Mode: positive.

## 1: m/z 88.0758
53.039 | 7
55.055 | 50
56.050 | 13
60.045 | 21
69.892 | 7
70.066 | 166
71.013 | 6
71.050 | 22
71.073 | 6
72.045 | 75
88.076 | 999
C4H10NO+; most likely C4H9NO as [M+H]+. No structure assigned. The spectrum may be mixed. Elutes at 12.9 min. CE 30.
Peak formulas, by exact mass: 53.039: C4H5+ (H2O + NH3 lost) | 56.050: C3H6N+ (CH4O lost) | 60.045: C2H6NO+ (C2H4 lost) | 70.066: C4H8N+ (H2O lost) | 71.050: C4H7O+ (NH3 lost) | 72.045: C3H6NO+ (CH4 lost) | 88.076: precursor

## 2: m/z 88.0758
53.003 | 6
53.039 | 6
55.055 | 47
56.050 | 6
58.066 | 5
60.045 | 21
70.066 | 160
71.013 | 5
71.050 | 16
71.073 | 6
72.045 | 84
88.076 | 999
C4H10NO+; most likely C4H9NO as [M+H]+. No structure assigned. The spectrum may be mixed. Elutes at 13.0 min. CE 30.
Peak formulas, by exact mass: 60.045: C2H6NO+ (C2H4 lost) | 70.066: C4H8N+ (H2O lost) | 71.050: C4H7O+ (NH3 lost) | 72.045: C3H6NO+ (CH4 lost) | 88.076: precursor
Structure candidates for C4H9NO [M+H]+, most likely first: Dimethylacetamide, CC(=O)N(C)C 0.32 | Isobutyramide, CC(C)C(N)=O 0.13 | Butyramide, CCCC(N)=O 0.07 | 2-methylazetidin-2-ol, CC1(O)CCN1 0.06 | 2-amino-2-methylcyclopropan-1-ol, CC1(N)CC1O 0.04 | other 0.38

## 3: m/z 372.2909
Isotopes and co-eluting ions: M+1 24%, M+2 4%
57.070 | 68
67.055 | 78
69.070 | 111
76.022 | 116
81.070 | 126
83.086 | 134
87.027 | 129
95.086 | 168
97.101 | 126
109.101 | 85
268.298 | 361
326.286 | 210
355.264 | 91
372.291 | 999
C21H42NO2S+; most likely C21H41NO2S as [M+H]+. No structure assigned. Elutes at 13.0 min. CE 30.
Peak formulas, by exact mass: 57.070: C4H9+ | 67.055: C5H7+ | 69.070: C5H9+ | 76.022: C2H6NS+ | 81.070: C6H9+ | 83.086: C6H11+ | 87.027: C4H7S+ | 95.086: C7H11+ | 97.101: C7H13+ | 109.101: C8H13+ | 372.291: precursor
Structure candidates for C21H41NO2S [M+H]+, most likely first: CCCCCCCCCCCCCCCCCC1NC(C(=O)O)CS1 (in silico) 0.20 | other 0.80

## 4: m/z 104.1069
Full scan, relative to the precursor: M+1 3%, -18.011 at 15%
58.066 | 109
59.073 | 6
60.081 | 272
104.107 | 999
Tentatively Choline, C[N+](C)(C)CCO or a related isomer (C5H14NO, [M]+). Elutes at 12.9 min. CE 30.
Peak formulas, by exact mass: 58.066: C3H8N+ (C2H6O lost) | 60.081: C3H10N+ (C2H4O lost) | 104.107: precursor
Structure candidates for C5H14NO [M]+, most likely first: Choline, C[N+](C)(C)CCO 0.47 | other 0.53

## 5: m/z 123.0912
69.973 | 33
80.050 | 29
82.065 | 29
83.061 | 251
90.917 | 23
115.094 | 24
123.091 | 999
Formula candidates: C7H11N2+ 0.54. If right, neutral C7H10N2, [M+H]+. Under C7H11N2+: assigned ions: 83.061 C4H7N2+, 82.065 C5H8N+, 80.050 C5H6N+. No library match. The spectrum may be mixed. Elutes at 12.8 min. CE 30.

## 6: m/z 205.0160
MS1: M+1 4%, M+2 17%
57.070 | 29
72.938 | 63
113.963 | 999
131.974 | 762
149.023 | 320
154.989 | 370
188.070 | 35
Likely inorganic or metal-containing ion. Elutes at 12.9 min. CE 30.

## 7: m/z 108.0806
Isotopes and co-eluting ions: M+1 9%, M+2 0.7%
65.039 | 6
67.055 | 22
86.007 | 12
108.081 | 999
Tentative composition C7H10N+. Elutes at 13.0 min. CE 30.
Peak formulas, by exact mass: 65.039: C5H5+ (C2H5N lost) | 67.055: C5H7+ (C2H3N lost) | 108.081: precursor

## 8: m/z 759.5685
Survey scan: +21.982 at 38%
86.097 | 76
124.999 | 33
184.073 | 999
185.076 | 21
Tentatively the lipid PC 34:2 (C42H80NO8P, [M+H]+). The selected precursor is its M+1 isotope peak. Elutes at 13.0 min. CE 30.

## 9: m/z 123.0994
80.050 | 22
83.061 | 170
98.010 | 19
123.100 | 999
Tentative composition C8H12N+. The selected precursor is its M+1 isotope peak. The spectrum may be mixed. Elutes at 12.8 min. CE 30.

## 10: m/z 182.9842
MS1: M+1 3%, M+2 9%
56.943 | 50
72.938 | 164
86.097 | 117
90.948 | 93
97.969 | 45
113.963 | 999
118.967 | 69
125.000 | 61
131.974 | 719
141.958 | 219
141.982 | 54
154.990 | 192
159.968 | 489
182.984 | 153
Likely inorganic or metal-containing ion. Elutes at 12.9 min. CE 30.

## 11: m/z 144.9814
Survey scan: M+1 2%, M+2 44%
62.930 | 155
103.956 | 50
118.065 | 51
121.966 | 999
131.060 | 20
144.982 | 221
Likely inorganic or metal-containing ion. Elutes at 12.9 min. CE 30.

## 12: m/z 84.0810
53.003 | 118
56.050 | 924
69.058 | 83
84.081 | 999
Tentative composition C5H10N+. The spectrum may be mixed. Elutes at 13.0 min. CE 30.
Peak formulas, by exact mass: 56.050: C3H6N+ (C2H4 lost) | 84.081: precursor

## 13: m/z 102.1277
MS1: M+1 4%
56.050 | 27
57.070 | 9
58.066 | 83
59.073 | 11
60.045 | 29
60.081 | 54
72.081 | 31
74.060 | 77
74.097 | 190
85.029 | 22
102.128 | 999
[M+H]+ of C6H15N, probably Triethylamine, CCN(CC)CC. Elutes at 12.8 min. CE 30.
Peak formulas, by exact mass: 57.070: C4H9+ (C2H7N lost) | 58.066: C3H8N+ (C3H8 lost) | 60.081: C3H10N+ (C3H6 lost) | 72.081: C4H10N+ (C2H6 lost) | 74.097: C4H12N+ (C2H4 lost) | 102.128: precursor
Structure candidates for C6H15N [M+H]+, most likely first: Triethylamine, CCN(CC)CC 0.73 | other 0.27

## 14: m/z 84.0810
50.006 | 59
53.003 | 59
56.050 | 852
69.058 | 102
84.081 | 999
Tentative composition C5H10N+. The spectrum may be mixed. Elutes at 12.9 min. CE 30.
Peak formulas, by exact mass: 56.050: C3H6N+ (C2H4 lost) | 84.081: precursor

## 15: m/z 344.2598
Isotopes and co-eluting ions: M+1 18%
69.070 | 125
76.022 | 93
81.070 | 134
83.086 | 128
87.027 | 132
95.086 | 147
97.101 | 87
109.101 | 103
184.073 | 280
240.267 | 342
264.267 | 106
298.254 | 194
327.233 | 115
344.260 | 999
Mass differences fit CH2O2 to 298.254. Fragments with one fitting formula: 109.101 C8H13+, 97.101 C7H13+, 95.086 C7H11+, 83.086 C6H11+, 81.070 C6H9+, 69.070 C5H9+. No formula scored well. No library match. Elutes at 13.0 min. CE 30.

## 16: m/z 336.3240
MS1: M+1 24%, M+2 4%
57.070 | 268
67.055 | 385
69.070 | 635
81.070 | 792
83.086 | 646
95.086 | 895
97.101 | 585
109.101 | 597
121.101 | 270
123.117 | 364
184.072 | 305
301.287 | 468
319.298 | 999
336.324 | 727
Mass differences fit NH3 to 319.298, H2O + NH3 to 301.287. Fragments with one fitting formula: 123.117 C9H15+, 121.101 C9H13+, 109.101 C8H13+, 97.101 C7H13+, 95.086 C7H11+, 83.086 C6H11+, 81.070 C6H9+, 69.070 C5H9+, 67.055 C5H7+. No formula scored well. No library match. Elutes at 12.9 min. CE 30.

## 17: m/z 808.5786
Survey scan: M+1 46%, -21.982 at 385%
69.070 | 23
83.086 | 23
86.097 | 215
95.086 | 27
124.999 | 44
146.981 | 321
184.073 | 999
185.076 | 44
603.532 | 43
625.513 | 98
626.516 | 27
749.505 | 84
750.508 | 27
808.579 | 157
Tentative composition C44H84NNaO8P+. Elutes at 13.0 min. CE 30.
Peak formulas, by exact mass: 86.097: C5H12N+ | 146.981: C2H5NaO4P+ | 603.532: C37H72NaO4+ | 808.579: precursor

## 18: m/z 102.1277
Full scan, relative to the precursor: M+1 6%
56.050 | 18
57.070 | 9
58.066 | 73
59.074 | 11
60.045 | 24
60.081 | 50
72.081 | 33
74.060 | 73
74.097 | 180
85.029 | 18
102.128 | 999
[M+H]+ of C6H15N, probably Triethylamine, CCN(CC)CC. Class: Organonitrogen compounds. Elutes at 13.0 min. CE 30.
Peak formulas, by exact mass: 57.070: C4H9+ (C2H7N lost) | 58.066: C3H8N+ (C3H8 lost) | 60.081: C3H10N+ (C3H6 lost) | 72.081: C4H10N+ (C2H6 lost) | 74.097: C4H12N+ (C2H4 lost) | 102.128: precursor
Structure candidates for C6H15N [M+H]+, most likely first: Triethylamine, CCN(CC)CC 0.73 | other 0.27

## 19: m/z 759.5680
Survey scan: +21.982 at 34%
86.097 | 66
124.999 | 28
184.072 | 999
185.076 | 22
Tentatively the lipid PC 34:2 (C42H80NO8P, [M+H]+). The selected precursor is its M+1 isotope peak. Elutes at 12.8 min. CE 30.

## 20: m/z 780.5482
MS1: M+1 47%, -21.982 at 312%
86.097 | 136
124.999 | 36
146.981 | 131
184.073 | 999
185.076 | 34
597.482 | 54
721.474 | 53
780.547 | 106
Tentative composition C42H80NNaO8P+. Elutes at 13.0 min. CE 30.
Peak formulas, by exact mass: 86.097: C5H12N+ | 146.981: C2H5NaO4P+ | 780.547: precursor

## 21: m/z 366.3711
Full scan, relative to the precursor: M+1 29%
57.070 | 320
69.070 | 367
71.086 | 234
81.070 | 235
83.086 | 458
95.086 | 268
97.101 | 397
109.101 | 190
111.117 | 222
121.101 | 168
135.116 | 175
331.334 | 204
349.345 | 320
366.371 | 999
C24H48NO+; most likely C24H47NO as [M+H]+. No structure assigned. Elutes at 13.0 min. CE 30.
Peak formulas, by exact mass: 57.070: C4H9+ | 69.070: C5H9+ | 71.086: C5H11+ | 81.070: C6H9+ | 83.086: C6H11+ | 95.086: C7H11+ | 97.101: C7H13+ | 109.101: C8H13+ | 111.117: C8H15+ | 121.101: C9H13+ | 135.116: C10H15+ | 331.334: C24H43+ (H2O + NH3 lost) | 349.345: C24H45O+ (NH3 lost) | 366.371: precursor

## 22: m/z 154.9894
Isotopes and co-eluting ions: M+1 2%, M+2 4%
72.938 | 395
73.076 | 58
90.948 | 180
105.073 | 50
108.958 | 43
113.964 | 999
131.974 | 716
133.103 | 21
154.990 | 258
Likely inorganic or metal-containing ion. Elutes at 12.8 min. CE 30.

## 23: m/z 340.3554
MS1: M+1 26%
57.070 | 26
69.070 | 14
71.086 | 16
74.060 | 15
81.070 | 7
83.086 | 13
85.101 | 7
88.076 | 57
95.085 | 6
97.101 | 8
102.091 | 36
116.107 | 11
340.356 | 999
Tentatively Docosanamide, CCCCCCCCCCCCCCCCCCCCCC(N)=O or a related isomer (C22H45NO, [M+H]+). Elutes at 12.9 min. CE 30.
Peak formulas, by exact mass: 57.070: C4H9+ | 69.070: C5H9+ | 71.086: C5H11+ | 74.060: C3H8NO+ | 81.070: C6H9+ | 83.086: C6H11+ | 85.101: C6H13+ | 88.076: C4H10NO+ | 95.085: C7H11+ | 97.101: C7H13+ | 102.091: C5H12NO+ | 116.107: C6H14NO+ | 340.356: precursor
Structure candidates for C22H45NO [M+H]+, most likely first: Docosanamide, CCCCCCCCCCCCCCCCCCCCCC(N)=O 0.65 | other 0.35

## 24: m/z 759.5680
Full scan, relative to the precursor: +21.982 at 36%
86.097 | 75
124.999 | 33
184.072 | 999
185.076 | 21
Tentatively the lipid PC 34:2 (C42H80NO8P, [M+H]+). The selected precursor is its M+1 isotope peak. Elutes at 12.9 min. CE 30.

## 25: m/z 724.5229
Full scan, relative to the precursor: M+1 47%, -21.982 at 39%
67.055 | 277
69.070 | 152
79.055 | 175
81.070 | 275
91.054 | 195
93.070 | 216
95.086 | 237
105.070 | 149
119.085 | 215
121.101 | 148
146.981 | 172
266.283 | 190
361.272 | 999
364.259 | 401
Composition C41H75NO7P+; not identified further. Elutes at 12.9 min. CE 30.
Peak formulas, by exact mass: 67.055: C5H7+ | 69.070: C5H9+ | 79.055: C6H7+ | 81.070: C6H9+ | 91.054: C7H7+ | 93.070: C7H9+ | 95.086: C7H11+ | 105.070: C8H9+ | 119.085: C9H11+ | 121.101: C9H13+ | 266.283: C18H36N+ | 364.259: C22H36O4+•

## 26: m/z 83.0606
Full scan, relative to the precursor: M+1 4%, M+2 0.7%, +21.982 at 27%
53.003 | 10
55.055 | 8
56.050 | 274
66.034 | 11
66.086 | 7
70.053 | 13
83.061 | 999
C4H7N2+; most likely C4H6N2 as [M+H]+. No structure assigned. Elutes at 12.9 min. CE 30.
Peak formulas, by exact mass: 56.050: C3H6N+ (HCN lost) | 66.034: C4H4N+ (NH3 lost) | 83.061: precursor
Structure candidates for C4H6N2 [M+H]+, most likely first: Fomepizole, Cc1cn[nH]c1 0.23 | 4-methylimidazole, Cc1cnc[nH]1 0.06 | 1-Methylimidazole, Cn1ccnc1 0.05 | 2-Methylimidazole, Cc1ncc[nH]1 0.04 | other 0.62

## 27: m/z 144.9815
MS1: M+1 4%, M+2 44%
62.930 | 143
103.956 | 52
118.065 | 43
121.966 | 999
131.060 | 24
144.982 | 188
Likely inorganic or metal-containing ion. Elutes at 13.0 min. CE 30.

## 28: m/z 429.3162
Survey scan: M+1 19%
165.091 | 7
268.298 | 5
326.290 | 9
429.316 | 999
Composition C22H46NaO6+; not identified further. Another ion of the same compound would help confirm this. Elutes at 13.0 min. CE 30.

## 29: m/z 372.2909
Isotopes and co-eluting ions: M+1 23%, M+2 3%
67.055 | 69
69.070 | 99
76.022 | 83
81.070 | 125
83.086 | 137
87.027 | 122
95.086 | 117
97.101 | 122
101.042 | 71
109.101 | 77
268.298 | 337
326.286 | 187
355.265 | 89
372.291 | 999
C21H42NO2S+; most likely C21H41NO2S as [M+H]+. No structure assigned. Elutes at 12.8 min. CE 30.
Peak formulas, by exact mass: 67.055: C5H7+ | 69.070: C5H9+ | 76.022: C2H6NS+ | 81.070: C6H9+ | 83.086: C6H11+ | 87.027: C4H7S+ | 95.086: C7H11+ | 97.101: C7H13+ | 101.042: C5H9S+ | 109.101: C8H13+ | 372.291: precursor
Structure candidates for C21H41NO2S [M+H]+, most likely first: CCCCCCCCCCCCCCCCCC1NC(C(=O)O)CS1 (in silico) 0.20 | other 0.80

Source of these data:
Organism: Homo sapiens
Sample: strain: RKO; genotype: SIRT3 knockdown (shSIRT3); method: positive mode, HSS T3 reversed phase; treatment: nicotinamide 10 mM for 6 h, then pyruvate deprivation; time: 72 h pyruvate deprivation; material: colorectal cancer cells
Data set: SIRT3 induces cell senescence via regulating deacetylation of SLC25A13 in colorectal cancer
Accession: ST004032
